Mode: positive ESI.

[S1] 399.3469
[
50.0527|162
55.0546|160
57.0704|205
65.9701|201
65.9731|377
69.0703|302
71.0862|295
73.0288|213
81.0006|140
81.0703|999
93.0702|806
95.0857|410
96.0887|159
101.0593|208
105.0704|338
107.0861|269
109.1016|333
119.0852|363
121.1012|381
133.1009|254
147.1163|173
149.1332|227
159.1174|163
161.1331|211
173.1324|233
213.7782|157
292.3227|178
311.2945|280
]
Small ions: 173.1324 C13H17+, 161.1331 C12H17+, 159.1174 C12H15+, 119.0852 C9H11+, 109.1016 C8H13+, 107.0861 C8H11+, 105.0704 C8H9+, 95.0857 C7H11+, 93.0702 C7H9+, 81.0703 C6H9+, 73.0288 C3H5O2+, 69.0703 C5H9+, 57.0704 C4H9+, 55.0546 C4H7+. Observed at 0.8 min.

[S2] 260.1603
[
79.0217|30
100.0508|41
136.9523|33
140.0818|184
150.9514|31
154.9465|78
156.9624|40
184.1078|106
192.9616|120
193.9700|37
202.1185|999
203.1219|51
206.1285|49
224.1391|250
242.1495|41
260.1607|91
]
Small ions: 140.0818 C6H10N3O+. Observed at 0.9 min.

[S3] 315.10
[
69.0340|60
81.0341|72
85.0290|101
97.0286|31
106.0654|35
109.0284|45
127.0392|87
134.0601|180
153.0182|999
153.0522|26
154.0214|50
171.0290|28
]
Small ions: 127.0392 C6H7O3+, 85.0290 C4H5O2+, 69.0340 C4H5O+. Observed at 1.0 min.

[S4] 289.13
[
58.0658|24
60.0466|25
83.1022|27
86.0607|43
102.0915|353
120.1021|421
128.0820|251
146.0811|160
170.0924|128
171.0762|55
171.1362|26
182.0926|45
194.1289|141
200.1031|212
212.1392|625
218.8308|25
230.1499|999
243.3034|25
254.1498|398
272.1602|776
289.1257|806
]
Small ions: 171.0762 C7H11N2O3+, 170.0924 C7H12N3O2+, 146.0811 C6H12NO3+, 128.0820 C5H10N3O+, 120.1021 C5H14NO2+, 102.0915 C5H12NO+. Observed at 1.1 min.

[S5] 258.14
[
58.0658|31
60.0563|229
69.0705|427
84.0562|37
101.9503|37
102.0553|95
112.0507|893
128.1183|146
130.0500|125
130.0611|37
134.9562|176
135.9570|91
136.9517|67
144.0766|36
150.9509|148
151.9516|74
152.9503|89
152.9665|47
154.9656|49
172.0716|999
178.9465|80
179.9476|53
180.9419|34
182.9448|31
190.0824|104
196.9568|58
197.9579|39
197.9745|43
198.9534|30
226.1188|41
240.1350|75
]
Small ions: 128.1183 C6H14N3+, 112.0507 C4H6N3O+. Observed at 1.1 min.

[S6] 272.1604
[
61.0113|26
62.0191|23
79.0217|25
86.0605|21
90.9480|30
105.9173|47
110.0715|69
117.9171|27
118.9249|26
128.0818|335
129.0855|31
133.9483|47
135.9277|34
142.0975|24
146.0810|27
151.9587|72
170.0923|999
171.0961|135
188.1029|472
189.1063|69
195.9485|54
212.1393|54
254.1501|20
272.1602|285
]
Small ions: 170.0923 C7H12N3O2+, 128.0818 C5H10N3O+, 110.0715 C5H8N3+. Observed at 1.1 min.

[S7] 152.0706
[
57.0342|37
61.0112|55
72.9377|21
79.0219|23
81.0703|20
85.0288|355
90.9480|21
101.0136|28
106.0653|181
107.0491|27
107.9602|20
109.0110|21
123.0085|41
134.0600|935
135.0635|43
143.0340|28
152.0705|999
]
Small ions: 106.0653 C7H8N+, 85.0288 C4H5O2+. Observed at 1.2 min.

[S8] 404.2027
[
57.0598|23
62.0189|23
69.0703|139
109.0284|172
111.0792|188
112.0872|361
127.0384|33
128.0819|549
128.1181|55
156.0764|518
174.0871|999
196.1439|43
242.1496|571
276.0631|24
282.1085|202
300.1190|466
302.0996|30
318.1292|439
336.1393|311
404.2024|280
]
Small ions: 174.0871 C6H12N3O3+, 156.0764 C6H10N3O2+, 128.1181 C6H14N3+, 128.0819 C5H10N3O+, 112.0872 C5H10N3+, 109.0284 C6H5O2+, 69.0703 C5H9+. Observed at 1.2 min.

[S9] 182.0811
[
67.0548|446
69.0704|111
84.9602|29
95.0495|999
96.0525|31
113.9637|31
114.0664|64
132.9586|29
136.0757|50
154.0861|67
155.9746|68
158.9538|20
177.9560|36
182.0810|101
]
Small ions: 154.0861 C8H12NO2+, 136.0757 C8H10NO+, 114.0664 C4H8N3O+, 95.0495 C6H7O+, 69.0704 C5H9+. Observed at 1.2 min.

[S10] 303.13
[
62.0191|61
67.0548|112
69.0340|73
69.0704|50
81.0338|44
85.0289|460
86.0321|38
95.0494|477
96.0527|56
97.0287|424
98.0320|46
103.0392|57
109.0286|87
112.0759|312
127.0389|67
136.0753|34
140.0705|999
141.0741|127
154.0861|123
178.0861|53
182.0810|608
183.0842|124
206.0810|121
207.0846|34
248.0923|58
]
Small ions: 154.0861 C8H12NO2+, 140.0705 C7H10NO2+, 127.0389 C6H7O3+, 112.0759 C6H10NO+, 109.0286 C6H5O2+, 103.0392 C4H7O3+, 97.0287 C5H5O2+, 95.0494 C6H7O+, 85.0289 C4H5O2+, 69.0704 C5H9+, 69.0340 C4H5O+, 67.0548 C5H7+. Observed at 1.2 min.

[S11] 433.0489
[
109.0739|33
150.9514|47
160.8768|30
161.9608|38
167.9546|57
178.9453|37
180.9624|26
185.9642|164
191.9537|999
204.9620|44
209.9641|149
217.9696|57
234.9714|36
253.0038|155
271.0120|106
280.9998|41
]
Likely inorganic or metal-containing ion. Observed at 1.2 min.

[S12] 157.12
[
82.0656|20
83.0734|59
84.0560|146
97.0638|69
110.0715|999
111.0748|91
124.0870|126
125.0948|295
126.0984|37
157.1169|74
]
Small ions: 110.0715 C5H8N3+, 84.0560 C3H6N3+. Observed at 1.3 min.

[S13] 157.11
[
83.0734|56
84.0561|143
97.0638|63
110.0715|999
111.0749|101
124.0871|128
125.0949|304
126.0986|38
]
Small ions: 124.0871 C6H10N3+, 110.0715 C5H8N3+, 84.0561 C3H6N3+. Observed at 1.3 min.

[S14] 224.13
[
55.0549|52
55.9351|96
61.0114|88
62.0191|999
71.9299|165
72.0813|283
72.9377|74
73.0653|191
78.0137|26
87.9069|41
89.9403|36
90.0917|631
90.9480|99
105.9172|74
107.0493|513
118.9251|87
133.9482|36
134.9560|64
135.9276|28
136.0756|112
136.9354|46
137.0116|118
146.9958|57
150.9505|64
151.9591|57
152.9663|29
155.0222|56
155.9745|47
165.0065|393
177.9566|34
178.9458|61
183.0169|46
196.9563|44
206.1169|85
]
Small ions: 107.0493 C7H7O+, 90.0917 C4H12NO+, 73.0653 C4H9O+, 72.0813 C4H10N+. Observed at 1.3 min.

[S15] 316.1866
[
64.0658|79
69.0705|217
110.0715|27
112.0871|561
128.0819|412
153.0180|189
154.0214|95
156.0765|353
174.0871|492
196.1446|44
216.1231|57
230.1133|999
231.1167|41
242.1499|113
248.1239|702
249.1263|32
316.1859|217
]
Small ions: 174.0871 C6H12N3O3+, 156.0765 C6H10N3O2+, 128.0819 C5H10N3O+, 112.0871 C5H10N3+, 69.0705 C5H9+. Observed at 1.3 min.

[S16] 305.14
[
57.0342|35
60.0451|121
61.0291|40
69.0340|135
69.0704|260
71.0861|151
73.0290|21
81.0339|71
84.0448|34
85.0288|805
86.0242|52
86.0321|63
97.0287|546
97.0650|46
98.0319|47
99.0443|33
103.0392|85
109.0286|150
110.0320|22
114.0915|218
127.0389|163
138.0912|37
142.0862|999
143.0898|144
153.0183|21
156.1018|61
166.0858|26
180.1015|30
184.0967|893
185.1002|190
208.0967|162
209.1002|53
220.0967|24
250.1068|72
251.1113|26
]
Small ions: 127.0389 C6H7O3+, 114.0915 C6H12NO+, 109.0286 C6H5O2+, 103.0392 C4H7O3+, 97.0287 C5H5O2+, 86.0242 C3H4NO2+, 85.0288 C4H5O2+, 81.0339 C5H5O+, 71.0861 C5H11+, 69.0704 C5H9+, 69.0340 C4H5O+. Observed at 1.4 min.

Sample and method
Source: Euphorbiaceae
Mass spectrometer: Q-Exactive Plus
Preparation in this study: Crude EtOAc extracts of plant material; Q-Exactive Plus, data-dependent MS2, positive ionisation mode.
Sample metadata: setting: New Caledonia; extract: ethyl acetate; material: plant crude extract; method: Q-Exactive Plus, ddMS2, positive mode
Dataset: New Caledonian Euphorbiaceae part1
MassIVE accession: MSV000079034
